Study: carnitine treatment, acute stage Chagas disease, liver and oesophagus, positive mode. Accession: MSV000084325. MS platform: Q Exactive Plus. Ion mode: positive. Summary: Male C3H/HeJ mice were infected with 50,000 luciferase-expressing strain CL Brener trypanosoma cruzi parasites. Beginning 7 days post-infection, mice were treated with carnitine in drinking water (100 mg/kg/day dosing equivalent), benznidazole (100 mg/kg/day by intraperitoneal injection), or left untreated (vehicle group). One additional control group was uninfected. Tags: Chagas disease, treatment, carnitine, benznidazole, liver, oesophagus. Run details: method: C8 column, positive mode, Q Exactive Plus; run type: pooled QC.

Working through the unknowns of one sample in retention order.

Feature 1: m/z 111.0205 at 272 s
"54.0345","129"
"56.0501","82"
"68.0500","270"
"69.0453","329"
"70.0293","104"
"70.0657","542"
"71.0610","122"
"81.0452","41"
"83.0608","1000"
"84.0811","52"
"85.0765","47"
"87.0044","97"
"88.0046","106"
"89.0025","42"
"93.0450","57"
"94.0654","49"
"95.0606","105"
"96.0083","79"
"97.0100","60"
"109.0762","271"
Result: Small ions: 96.0083 C4H2NO2+. No formula scored well. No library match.

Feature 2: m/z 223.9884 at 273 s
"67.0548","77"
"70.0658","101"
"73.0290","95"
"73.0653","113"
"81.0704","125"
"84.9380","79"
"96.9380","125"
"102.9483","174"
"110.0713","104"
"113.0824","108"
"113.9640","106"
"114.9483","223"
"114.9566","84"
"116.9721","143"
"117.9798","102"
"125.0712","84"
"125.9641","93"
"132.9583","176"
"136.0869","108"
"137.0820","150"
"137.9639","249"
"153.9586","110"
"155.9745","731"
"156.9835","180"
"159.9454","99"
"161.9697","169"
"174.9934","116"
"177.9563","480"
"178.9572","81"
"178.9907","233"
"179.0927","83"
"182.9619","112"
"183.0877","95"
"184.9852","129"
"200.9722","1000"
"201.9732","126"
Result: Likely inorganic or metal-containing ion. This scan alone may not settle the call.

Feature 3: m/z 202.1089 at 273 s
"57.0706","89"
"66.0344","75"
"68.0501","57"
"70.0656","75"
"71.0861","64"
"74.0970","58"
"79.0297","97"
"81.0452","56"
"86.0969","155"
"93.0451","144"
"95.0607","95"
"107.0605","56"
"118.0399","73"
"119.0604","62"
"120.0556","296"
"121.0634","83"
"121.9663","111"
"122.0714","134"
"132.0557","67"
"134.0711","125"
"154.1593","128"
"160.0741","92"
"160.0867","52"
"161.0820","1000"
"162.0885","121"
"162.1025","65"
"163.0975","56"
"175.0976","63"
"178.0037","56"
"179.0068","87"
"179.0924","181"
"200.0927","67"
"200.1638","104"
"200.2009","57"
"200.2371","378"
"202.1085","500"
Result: Best ion formula, uncertain: C10H12N5+. This scan alone may not settle the call.
Annotated peaks: 57.0706 C4H9+; 66.0344 C4H4N+; 68.0501 C4H6N+; 70.0656 C4H8N+; 79.0297 C4H3N2+; 81.0452 C4H5N2+; 93.0451 C5H5N2+; 95.0607 C5H7N2+; 107.0605 C6H7N2+; 118.0399 C6H4N3+; 119.0604 C7H7N2+; 120.0556 C6H6N3+; 122.0714 C6H8N3+; 132.0557 C7H6N3+; 134.0711 C7H8N3+; 160.0867 C9H10N3+; 161.0820 C8H9N4+; 162.1025 C9H12N3+; 163.0975 C8H11N4+; 175.0976 C9H11N4+; 202.1085 C10H12N5+ (precursor)

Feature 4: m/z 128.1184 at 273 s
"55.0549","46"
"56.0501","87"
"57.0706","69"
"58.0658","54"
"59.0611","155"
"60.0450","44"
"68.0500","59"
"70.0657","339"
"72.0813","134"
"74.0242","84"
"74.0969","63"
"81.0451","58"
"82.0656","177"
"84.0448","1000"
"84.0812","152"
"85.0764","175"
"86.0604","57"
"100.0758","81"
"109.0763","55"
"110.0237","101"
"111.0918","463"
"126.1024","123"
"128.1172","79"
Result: Composition C6H14N3+; not identified further.
Annotated peaks: 55.0549 C4H7+; 56.0501 C3H6N+; 57.0706 C4H9+; 58.0658 C3H8N+; 59.0611 C2H7N2+; 68.0500 C4H6N+; 70.0657 C4H8N+; 72.0813 C4H10N+; 74.0969 C4H12N+; 82.0656 C5H8N+; 84.0812 C5H10N+; 85.0764 C4H9N2+; 111.0918 C6H11N2+; 128.1172 C6H14N3+ (precursor)

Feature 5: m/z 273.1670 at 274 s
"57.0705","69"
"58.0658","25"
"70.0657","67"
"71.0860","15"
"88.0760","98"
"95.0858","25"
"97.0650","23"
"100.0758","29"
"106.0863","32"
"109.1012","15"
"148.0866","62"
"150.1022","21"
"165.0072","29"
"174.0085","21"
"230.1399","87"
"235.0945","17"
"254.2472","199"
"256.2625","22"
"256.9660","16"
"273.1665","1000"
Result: Small ions: 150.1022 C8H12N3+, 148.0866 C8H10N3+, 109.1012 C8H13+, 106.0863 C4H12NO2+, 100.0758 C5H10NO+, 95.0858 C7H11+, 88.0760 C4H10NO+, 71.0860 C5H11+, 70.0657 C4H8N+, 58.0658 C3H8N+, 57.0705 C4H9+. No formula scored well. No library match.

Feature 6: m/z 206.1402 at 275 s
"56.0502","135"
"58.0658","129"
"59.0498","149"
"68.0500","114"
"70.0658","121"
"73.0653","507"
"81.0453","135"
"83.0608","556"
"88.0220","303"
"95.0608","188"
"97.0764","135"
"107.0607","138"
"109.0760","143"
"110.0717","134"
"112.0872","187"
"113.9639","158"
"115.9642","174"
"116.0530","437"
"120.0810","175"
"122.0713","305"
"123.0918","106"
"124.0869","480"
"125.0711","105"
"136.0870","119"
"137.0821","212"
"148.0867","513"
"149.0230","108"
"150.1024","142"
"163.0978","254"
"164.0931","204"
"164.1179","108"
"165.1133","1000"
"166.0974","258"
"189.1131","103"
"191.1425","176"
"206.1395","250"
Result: Composition C10H16N5+; not identified further. This scan alone may not settle the call.
Annotated peaks: 56.0502 C3H6N+; 58.0658 C3H8N+; 68.0500 C4H6N+; 70.0658 C4H8N+; 81.0453 C4H5N2+; 83.0608 C4H7N2+; 95.0608 C5H7N2+; 97.0764 C5H9N2+; 107.0607 C6H7N2+; 109.0760 C6H9N2+; 110.0717 C5H8N3+; 112.0872 C5H10N3+; 120.0810 C8H10N+; 122.0713 C6H8N3+; 123.0918 C7H11N2+; 124.0869 C6H10N3+; 136.0870 C7H10N3+; 137.0821 C6H9N4+; 148.0867 C8H10N3+; 150.1024 C8H12N3+; 163.0978 C8H11N4+; 164.0931 C7H10N5+; 164.1179 C9H14N3+; 165.1133 C8H13N4+; 189.1131 C10H13N4+; 206.1395 C10H16N5+ (precursor)

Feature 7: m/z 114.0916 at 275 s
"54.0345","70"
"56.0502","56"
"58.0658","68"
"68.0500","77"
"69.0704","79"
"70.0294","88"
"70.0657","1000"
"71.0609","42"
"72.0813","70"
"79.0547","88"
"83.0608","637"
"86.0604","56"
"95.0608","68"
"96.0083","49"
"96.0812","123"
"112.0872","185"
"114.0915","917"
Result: Ion C6H12NO+, likely [M+H]+ of C6H11NO; structure open.
Annotated peaks: 54.0345 C3H4N+; 56.0502 C3H6N+; 58.0658 C3H8N+; 68.0500 C4H6N+; 69.0704 C5H9+; 70.0294 C3H4NO+; 70.0657 C4H8N+; 72.0813 C4H10N+; 79.0547 C6H7+; 86.0604 C4H8NO+; 96.0812 C6H10N+; 114.0915 C6H12NO+ (precursor)

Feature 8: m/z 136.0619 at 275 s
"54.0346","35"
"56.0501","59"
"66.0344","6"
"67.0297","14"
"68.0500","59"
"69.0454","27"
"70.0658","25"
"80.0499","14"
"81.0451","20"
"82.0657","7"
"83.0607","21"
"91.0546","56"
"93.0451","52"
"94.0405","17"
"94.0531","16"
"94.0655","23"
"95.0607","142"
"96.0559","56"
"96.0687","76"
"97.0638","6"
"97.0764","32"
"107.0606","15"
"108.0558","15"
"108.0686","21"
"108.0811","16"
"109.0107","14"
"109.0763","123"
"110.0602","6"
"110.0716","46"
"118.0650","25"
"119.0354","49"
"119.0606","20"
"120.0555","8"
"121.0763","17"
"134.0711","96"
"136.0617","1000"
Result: Composition C5H6N5+; not identified further.

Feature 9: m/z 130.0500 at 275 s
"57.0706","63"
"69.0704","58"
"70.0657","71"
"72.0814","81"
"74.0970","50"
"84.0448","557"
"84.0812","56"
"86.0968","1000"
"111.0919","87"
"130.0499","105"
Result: Composition C5H8NO3+; not identified further. Some main peaks are unassigned, so the spectrum may be mixed.

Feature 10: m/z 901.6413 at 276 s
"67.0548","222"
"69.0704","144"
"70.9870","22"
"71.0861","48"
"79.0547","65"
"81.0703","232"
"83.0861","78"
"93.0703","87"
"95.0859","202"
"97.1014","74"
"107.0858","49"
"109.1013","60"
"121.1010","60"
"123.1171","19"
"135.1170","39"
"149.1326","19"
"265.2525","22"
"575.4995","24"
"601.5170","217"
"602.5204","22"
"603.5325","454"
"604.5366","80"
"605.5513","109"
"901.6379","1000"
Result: Small ions: 135.1170 C10H15+, 121.1010 C9H13+, 109.1013 C8H13+, 107.0858 C8H11+, 97.1014 C7H13+, 95.0859 C7H11+, 93.0703 C7H9+, 83.0861 C6H11+, 81.0703 C6H9+, 79.0547 C6H7+, 71.0861 C5H11+, 69.0704 C5H9+, 67.0548 C5H7+. No formula scored well. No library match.

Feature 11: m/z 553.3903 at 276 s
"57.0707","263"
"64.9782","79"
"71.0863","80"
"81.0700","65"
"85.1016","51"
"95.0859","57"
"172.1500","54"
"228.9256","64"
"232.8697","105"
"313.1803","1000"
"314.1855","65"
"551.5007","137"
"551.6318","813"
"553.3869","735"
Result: Small ions: 95.0859 C7H11+, 85.1016 C6H13+, 81.0700 C6H9+, 71.0863 C5H11+. No formula scored well. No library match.

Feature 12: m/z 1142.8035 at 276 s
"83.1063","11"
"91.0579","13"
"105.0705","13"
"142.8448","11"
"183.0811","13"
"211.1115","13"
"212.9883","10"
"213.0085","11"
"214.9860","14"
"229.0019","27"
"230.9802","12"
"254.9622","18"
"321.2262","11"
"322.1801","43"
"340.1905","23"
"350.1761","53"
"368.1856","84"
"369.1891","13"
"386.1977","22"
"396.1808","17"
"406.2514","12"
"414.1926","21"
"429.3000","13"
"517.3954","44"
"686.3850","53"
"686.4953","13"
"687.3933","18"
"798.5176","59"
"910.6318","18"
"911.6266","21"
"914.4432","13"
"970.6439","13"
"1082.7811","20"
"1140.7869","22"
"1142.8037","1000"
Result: Mass differences fit C2H4O2 to 1082.7811. Small ions: 105.0705 C8H9+. No formula scored well. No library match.

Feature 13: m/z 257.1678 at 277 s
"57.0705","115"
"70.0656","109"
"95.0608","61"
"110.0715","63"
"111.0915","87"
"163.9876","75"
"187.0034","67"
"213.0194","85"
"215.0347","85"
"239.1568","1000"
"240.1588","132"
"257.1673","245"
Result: Mass differences fit H2O to 239.1568. Ranked ion formulas (unconfirmed): C13H25N2OS+, score 0.80. Top candidate: [M+H]+ of C13H24N2OS. Assuming C13H25N2OS+: main product ions: 239.1568 C13H23N2S+, 111.0915 C6H11N2+, 95.0608 C5H7N2+, 70.0656 C4H8N+, 57.0705 C4H9+. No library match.

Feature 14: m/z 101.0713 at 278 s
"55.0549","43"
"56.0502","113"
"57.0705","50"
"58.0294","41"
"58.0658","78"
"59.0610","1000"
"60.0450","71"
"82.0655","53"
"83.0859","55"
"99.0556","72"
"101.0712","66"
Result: Ion C4H9N2O+, likely [M+H]+ of C4H8N2O; structure open.
Annotated peaks: 56.0502 C3H6N+; 58.0294 C2H4NO+; 58.0658 C3H8N+; 59.0610 C2H7N2+; 60.0450 C2H6NO+; 101.0712 C4H9N2O+ (precursor)

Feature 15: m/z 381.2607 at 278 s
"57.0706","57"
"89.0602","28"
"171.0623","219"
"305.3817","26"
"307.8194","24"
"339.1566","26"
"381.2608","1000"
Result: Best ion formula, uncertain: C20H38NaO5+. This ion alone may not settle the call.
Annotated peaks: 57.0706 C4H9+; 171.0623 C6H12NaO4+; 381.2608 C20H38NaO5+ (precursor)

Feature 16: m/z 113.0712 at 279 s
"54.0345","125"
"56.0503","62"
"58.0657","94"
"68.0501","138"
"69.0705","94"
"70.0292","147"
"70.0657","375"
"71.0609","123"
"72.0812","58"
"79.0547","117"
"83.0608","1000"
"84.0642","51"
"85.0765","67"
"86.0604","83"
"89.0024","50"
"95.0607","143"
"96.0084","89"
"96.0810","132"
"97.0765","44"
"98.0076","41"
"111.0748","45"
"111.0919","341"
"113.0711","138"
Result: Ion C5H9N2O+, likely [M+H]+ of C5H8N2O; structure open.
Annotated peaks: 54.0345 C3H4N+; 56.0503 C3H6N+; 58.0657 C3H8N+; 68.0501 C4H6N+; 70.0292 C3H4NO+; 70.0657 C4H8N+; 71.0609 C3H7N2+; 83.0608 C4H7N2+; 85.0765 C4H9N2+; 86.0604 C4H8NO+; 95.0607 C5H7N2+; 113.0711 C5H9N2O+ (precursor)
